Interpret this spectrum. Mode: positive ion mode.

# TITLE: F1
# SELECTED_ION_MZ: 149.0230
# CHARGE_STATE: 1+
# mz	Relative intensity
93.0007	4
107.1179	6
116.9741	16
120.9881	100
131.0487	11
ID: Tentative composition C8H5O3+. This scan alone may not settle the call. Much of the strong signal is not assigned to this ion. RT = 0.4 min

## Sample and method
Source: Homo sapiens
MS platform: LTQ Orbitrap Velos (Thermo Scientific)
Material: maternal plasma
Project: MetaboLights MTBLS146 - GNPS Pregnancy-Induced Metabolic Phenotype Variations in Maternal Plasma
Keywords: Homo sapiens
